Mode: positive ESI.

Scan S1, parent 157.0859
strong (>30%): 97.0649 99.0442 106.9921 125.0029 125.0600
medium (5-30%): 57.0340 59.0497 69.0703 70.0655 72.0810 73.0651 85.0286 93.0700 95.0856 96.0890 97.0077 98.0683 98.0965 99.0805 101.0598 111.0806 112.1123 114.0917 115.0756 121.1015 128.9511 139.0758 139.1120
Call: Likely formula C8H12O3 ([M+H]+, ion C8H13O3+). tR 3.8 min.
Peak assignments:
57.0340 C3H5O+
59.0497 C3H7O+ (loss of C5H6O2)
69.0703 C5H9+ (loss of C3H4O3)
73.0651 C4H9O+ (loss of C4H4O2)
85.0286 C4H5O2+ (loss of C4H8O)
93.0700 C7H9+ (loss of CH2O2 + H2O)
95.0856 C7H11+ (loss of CH2O3)
97.0649 C6H9O+ (loss of C2H4O2)
99.0442 C5H7O2+ (loss of C3H6O)
99.0805 C6H11O+ (loss of C2H2O2)
101.0598 C5H9O2+ (loss of C3H4O)
111.0806 C7H11O+ (loss of CH2O2)
115.0756 C6H11O2+ (loss of C2H2O)
125.0600 C7H9O2+ (loss of CH4O)
139.0758 C8H11O2+ (loss of H2O)

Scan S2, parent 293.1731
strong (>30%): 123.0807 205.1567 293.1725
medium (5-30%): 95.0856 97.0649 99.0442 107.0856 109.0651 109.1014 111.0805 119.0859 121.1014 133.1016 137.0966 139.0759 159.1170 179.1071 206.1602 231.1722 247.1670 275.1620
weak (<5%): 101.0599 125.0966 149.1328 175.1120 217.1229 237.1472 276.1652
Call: Likely formula C15H26O4 ([M+Na]+, ion C15H26NaO4+). This scan alone may not settle the call. tR 3.9 min.
Peak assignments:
95.0856 C7H11+
97.0649 C6H9O+
99.0442 C5H7O2+
101.0599 C5H9O2+
107.0856 C8H11+
109.0651 C7H9O+
109.1014 C8H13+
111.0805 C7H11O+
119.0859 C9H11+
125.0966 C8H13O+
133.1016 C10H13+
139.0759 C8H11O2+
149.1328 C11H17+
159.1170 C12H15+
175.1120 C12H15O+
179.1071 C11H15O2+
205.1567 C12H22NaO+ (loss of C3H4O3)
231.1722 C14H24NaO+ (loss of CH2O3)
237.1472 C12H22NaO3+ (loss of C3H4O)
247.1670 C14H24NaO2+ (loss of CH2O2)
275.1620 C15H24NaO3+ (loss of H2O)
293.1725 C15H26NaO4+ (precursor)

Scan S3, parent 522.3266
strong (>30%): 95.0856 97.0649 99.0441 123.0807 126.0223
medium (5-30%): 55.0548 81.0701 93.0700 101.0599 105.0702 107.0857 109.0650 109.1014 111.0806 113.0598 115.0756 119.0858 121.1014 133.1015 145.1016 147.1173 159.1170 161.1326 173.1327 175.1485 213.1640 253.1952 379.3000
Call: Ion formula probably C29H48NO5S+. This spectrum alone may not be enough to confirm it. tR 3.8 min.
Peak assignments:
55.0548 C4H7+
81.0701 C6H9+
93.0700 C7H9+
95.0856 C7H11+
97.0649 C6H9O+
99.0441 C5H7O2+
101.0599 C5H9O2+
105.0702 C8H9+
107.0857 C8H11+
109.0650 C7H9O+
109.1014 C8H13+
111.0806 C7H11O+
113.0598 C6H9O2+
115.0756 C6H11O2+
119.0858 C9H11+
126.0223 C2H8NO3S+
133.1015 C10H13+
145.1016 C11H13+
147.1173 C11H15+
159.1170 C12H15+
161.1326 C12H17+
173.1327 C13H17+
175.1485 C13H19+
213.1640 C16H21+
253.1952 C19H25+
379.3000 C27H39O+

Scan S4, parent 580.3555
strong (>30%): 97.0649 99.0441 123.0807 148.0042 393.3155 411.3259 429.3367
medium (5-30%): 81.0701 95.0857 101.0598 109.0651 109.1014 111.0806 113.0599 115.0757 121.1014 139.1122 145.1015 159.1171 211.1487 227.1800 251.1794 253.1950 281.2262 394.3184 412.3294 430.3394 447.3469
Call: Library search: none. No formula scored well. Small ions: 159.1171 C12H15+, 145.1015 C11H13+, 139.1122 C9H15O+, 115.0757 C6H11O2+, 113.0599 C6H9O2+, 111.0806 C7H11O+, 109.1014 C8H13+, 109.0651 C7H9O+, 101.0598 C5H9O2+, 99.0441 C5H7O2+, 97.0649 C6H9O+, 95.0857 C7H11+, 81.0701 C6H9+. tR 3.9 min.

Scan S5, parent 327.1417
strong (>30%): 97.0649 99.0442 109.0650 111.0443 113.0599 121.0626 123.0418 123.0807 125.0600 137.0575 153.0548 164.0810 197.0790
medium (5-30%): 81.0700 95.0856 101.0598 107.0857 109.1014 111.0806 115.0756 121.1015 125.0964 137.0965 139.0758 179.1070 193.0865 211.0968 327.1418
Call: Likely formula C14H24O7 ([M+Na]+, ion C14H24NaO7+). This scan alone may not settle the call. tR 3.8 min.
Peak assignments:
81.0700 C6H9+
95.0856 C7H11+
97.0649 C6H9O+
99.0442 C5H7O2+
101.0598 C5H9O2+
107.0857 C8H11+
109.0650 C7H9O+
109.1014 C8H13+
111.0443 C6H7O2+
111.0806 C7H11O+
113.0599 C6H9O2+
115.0756 C6H11O2+
121.0626 C6H10NaO+
123.0418 C5H8NaO2+
125.0600 C7H9O2+
125.0964 C8H13O+
137.0575 C6H10NaO2+
139.0758 C8H11O2+
153.0548 C8H9O3+
179.1070 C11H15O2+
193.0865 C11H13O3+
197.0790 C8H14NaO4+
211.0968 C11H15O4+
327.1418 C14H24NaO7+ (precursor)

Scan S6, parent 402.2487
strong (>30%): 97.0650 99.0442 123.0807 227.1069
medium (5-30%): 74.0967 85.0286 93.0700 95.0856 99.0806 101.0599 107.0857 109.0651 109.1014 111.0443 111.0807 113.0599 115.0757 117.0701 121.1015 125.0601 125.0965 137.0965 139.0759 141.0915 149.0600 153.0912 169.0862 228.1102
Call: Ion formula probably C20H36NO7+. tR 3.9 min.
Peak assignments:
85.0286 C4H5O2+
93.0700 C7H9+
95.0856 C7H11+
97.0650 C6H9O+
99.0442 C5H7O2+
99.0806 C6H11O+
101.0599 C5H9O2+
107.0857 C8H11+
109.0651 C7H9O+
109.1014 C8H13+
111.0443 C6H7O2+
111.0807 C7H11O+
113.0599 C6H9O2+
115.0757 C6H11O2+
117.0701 C9H9+
125.0601 C7H9O2+
125.0965 C8H13O+
139.0759 C8H11O2+
141.0915 C8H13O2+
149.0600 C9H9O2+
153.0912 C9H13O2+
169.0862 C9H13O3+

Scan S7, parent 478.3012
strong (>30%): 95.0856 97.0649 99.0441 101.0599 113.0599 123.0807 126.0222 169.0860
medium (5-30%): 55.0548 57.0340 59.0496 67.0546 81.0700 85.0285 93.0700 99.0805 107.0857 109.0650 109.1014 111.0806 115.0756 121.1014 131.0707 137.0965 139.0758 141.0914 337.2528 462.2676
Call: Likely formula C23H40O9 ([M+NH4]+, ion C23H44NO9+). tR 3.8 min.
Peak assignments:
55.0548 C4H7+
57.0340 C3H5O+
59.0496 C3H7O+
67.0546 C5H7+
81.0700 C6H9+
85.0285 C4H5O2+
93.0700 C7H9+
95.0856 C7H11+
97.0649 C6H9O+
99.0441 C5H7O2+
99.0805 C6H11O+
101.0599 C5H9O2+
107.0857 C8H11+
109.0650 C7H9O+
109.1014 C8H13+
111.0806 C7H11O+
113.0599 C6H9O2+
115.0756 C6H11O2+
131.0707 C6H11O3+
139.0758 C8H11O2+
141.0914 C8H13O2+
169.0860 C9H13O3+

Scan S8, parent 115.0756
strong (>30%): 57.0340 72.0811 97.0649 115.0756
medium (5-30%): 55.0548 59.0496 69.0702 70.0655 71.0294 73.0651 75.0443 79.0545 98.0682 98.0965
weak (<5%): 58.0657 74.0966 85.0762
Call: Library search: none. No formula scored well. Losses from the precursor: H2O to 97.0649, CH2O2 to 69.0702, C2H4O2 to 55.0548. Small ions: 97.0649 C6H9O+, 75.0443 C3H7O2+, 73.0651 C4H9O+, 70.0655 C4H8N+, 69.0702 C5H9+, 59.0496 C3H7O+, 57.0340 C3H5O+, 55.0548 C4H7+. Often a marker: 70.0655 (proline immonium); isomers are possible. tR 3.9 min.

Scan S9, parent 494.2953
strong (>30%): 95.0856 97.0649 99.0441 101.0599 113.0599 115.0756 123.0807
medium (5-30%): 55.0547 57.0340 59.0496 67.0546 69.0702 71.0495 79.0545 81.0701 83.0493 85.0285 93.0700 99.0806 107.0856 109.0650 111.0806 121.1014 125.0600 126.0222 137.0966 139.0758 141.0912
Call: Likely formula C23H40O10 ([M+NH4]+, ion C23H44NO10+). tR 3.8 min.
Peak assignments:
55.0547 C4H7+
57.0340 C3H5O+
59.0496 C3H7O+
67.0546 C5H7+
69.0702 C5H9+
71.0495 C4H7O+
79.0545 C6H7+
81.0701 C6H9+
83.0493 C5H7O+
85.0285 C4H5O2+
93.0700 C7H9+
95.0856 C7H11+
97.0649 C6H9O+
99.0441 C5H7O2+
99.0806 C6H11O+
101.0599 C5H9O2+
107.0856 C8H11+
109.0650 C7H9O+
111.0806 C7H11O+
113.0599 C6H9O2+
115.0756 C6H11O2+
125.0600 C7H9O2+
139.0758 C8H11O2+
141.0912 C8H13O2+

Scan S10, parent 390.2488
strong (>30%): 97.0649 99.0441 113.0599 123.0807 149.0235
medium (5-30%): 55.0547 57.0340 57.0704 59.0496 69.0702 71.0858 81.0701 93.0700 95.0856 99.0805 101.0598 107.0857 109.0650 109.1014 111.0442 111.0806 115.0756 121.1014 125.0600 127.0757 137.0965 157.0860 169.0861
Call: Ion formula probably C19H36NO7+. This scan alone may not settle the call. tR 3.8 min.
Peak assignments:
55.0547 C4H7+
57.0340 C3H5O+
57.0704 C4H9+
59.0496 C3H7O+
69.0702 C5H9+
71.0858 C5H11+
81.0701 C6H9+
93.0700 C7H9+
95.0856 C7H11+
97.0649 C6H9O+
99.0441 C5H7O2+
99.0805 C6H11O+
101.0598 C5H9O2+
107.0857 C8H11+
109.0650 C7H9O+
109.1014 C8H13+
111.0442 C6H7O2+
111.0806 C7H11O+
113.0599 C6H9O2+
115.0756 C6H11O2+
125.0600 C7H9O2+
127.0757 C7H11O2+
149.0235 C8H5O3+
157.0860 C8H13O3+
169.0861 C9H13O3+

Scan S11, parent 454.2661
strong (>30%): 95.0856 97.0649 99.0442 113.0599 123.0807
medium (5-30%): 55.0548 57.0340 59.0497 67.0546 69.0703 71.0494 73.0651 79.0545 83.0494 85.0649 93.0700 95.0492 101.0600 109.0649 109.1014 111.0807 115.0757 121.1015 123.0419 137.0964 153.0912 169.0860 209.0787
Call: Likely formula C20H36O10 ([M+NH4]+, ion C20H40NO10+). tR 3.9 min.
Peak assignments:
55.0548 C4H7+
57.0340 C3H5O+
59.0497 C3H7O+
67.0546 C5H7+
69.0703 C5H9+
71.0494 C4H7O+
73.0651 C4H9O+
79.0545 C6H7+
83.0494 C5H7O+
85.0649 C5H9O+
93.0700 C7H9+
95.0492 C6H7O+
95.0856 C7H11+
97.0649 C6H9O+
99.0442 C5H7O2+
101.0600 C5H9O2+
109.0649 C7H9O+
109.1014 C8H13+
111.0807 C7H11O+
113.0599 C6H9O2+
115.0757 C6H11O2+
153.0912 C9H13O2+
169.0860 C9H13O3+

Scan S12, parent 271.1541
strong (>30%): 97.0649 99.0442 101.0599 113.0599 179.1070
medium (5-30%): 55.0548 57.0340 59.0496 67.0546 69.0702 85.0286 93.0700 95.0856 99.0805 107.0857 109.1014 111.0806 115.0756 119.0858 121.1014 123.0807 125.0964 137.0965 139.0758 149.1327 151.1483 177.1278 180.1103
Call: Likely formula C14H22O5 ([M+H]+, ion C14H23O5+). tR 3.9 min.
Peak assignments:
55.0548 C4H7+
57.0340 C3H5O+
59.0496 C3H7O+
67.0546 C5H7+
69.0702 C5H9+
85.0286 C4H5O2+
93.0700 C7H9+
95.0856 C7H11+
97.0649 C6H9O+
99.0442 C5H7O2+
99.0805 C6H11O+
101.0599 C5H9O2+
107.0857 C8H11+
109.1014 C8H13+
111.0806 C7H11O+
113.0599 C6H9O2+
115.0756 C6H11O2+
119.0858 C9H11+
125.0964 C8H13O+
139.0758 C8H11O2+
149.1327 C11H17+
151.1483 C11H19+
177.1278 C12H17O+ (loss of C2H6O4)
179.1070 C11H15O2+ (loss of C3H8O3)

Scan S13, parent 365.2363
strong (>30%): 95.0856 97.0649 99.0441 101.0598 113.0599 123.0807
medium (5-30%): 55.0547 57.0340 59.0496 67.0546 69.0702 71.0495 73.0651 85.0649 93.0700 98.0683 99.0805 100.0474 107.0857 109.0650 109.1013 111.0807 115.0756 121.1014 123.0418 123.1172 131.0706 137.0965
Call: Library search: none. Ranked ion formulas (unconfirmed): C18H37O5S+ 0.77. Top candidate: [M+H]+ of C18H36O5S. If C18H37O5S+: peaks explained: 131.0706 C6H11O3+, 123.1172 C9H15+, 115.0756 C6H11O2+, 113.0599 C6H9O2+, 111.0807 C7H11O+, 109.1013 C8H13+, 109.0650 C7H9O+, 107.0857 C8H11+, 101.0598 C5H9O2+, 99.0805 C6H11O+, 99.0441 C5H7O2+, 97.0649 C6H9O+, 95.0856 C7H11+, 93.0700 C7H9+, 85.0649 C5H9O+, 73.0651 C4H9O+, 71.0495 C4H7O+, 69.0702 C5H9+, 67.0546 C5H7+, 59.0496 C3H7O+, 57.0340 C3H5O+, 55.0547 C4H7+. tR 3.8 min.

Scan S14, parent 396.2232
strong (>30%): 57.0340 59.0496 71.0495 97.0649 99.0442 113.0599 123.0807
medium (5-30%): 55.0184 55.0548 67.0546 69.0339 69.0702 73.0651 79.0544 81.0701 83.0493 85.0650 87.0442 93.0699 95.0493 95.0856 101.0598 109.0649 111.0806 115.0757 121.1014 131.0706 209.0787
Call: Likely formula C17H30O9 ([M+NH4]+, ion C17H34NO9+). tR 3.9 min.
Peak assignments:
55.0184 C3H3O+
55.0548 C4H7+
57.0340 C3H5O+
59.0496 C3H7O+
67.0546 C5H7+
69.0339 C4H5O+
69.0702 C5H9+
71.0495 C4H7O+
73.0651 C4H9O+
79.0544 C6H7+
81.0701 C6H9+
83.0493 C5H7O+
85.0650 C5H9O+
87.0442 C4H7O2+
93.0699 C7H9+
95.0493 C6H7O+
95.0856 C7H11+
97.0649 C6H9O+
99.0442 C5H7O2+
101.0598 C5H9O2+
109.0649 C7H9O+
111.0806 C7H11O+
113.0599 C6H9O2+
115.0757 C6H11O2+
131.0706 C6H11O3+

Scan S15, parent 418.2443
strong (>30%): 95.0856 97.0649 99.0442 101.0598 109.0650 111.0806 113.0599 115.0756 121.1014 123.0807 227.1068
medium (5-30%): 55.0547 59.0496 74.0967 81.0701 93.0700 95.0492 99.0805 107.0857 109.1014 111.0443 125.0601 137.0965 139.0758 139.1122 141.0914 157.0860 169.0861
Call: Ion formula probably C20H36NO8+. tR 3.9 min.
Peak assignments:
55.0547 C4H7+
59.0496 C3H7O+
81.0701 C6H9+
93.0700 C7H9+
95.0492 C6H7O+
95.0856 C7H11+
97.0649 C6H9O+
99.0442 C5H7O2+
99.0805 C6H11O+
101.0598 C5H9O2+
107.0857 C8H11+
109.0650 C7H9O+
109.1014 C8H13+
111.0443 C6H7O2+
111.0806 C7H11O+
113.0599 C6H9O2+
115.0756 C6H11O2+
125.0601 C7H9O2+
139.0758 C8H11O2+
139.1122 C9H15O+
141.0914 C8H13O2+
157.0860 C8H13O3+
169.0861 C9H13O3+
227.1068 C15H15O2+

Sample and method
Organism: Mus musculus
Instrument: Q Exactive
Material: feces
Treatment: mono-colonized with Prevotella copri
Project: Mono-Colonized GF Reporter Mice
Accession: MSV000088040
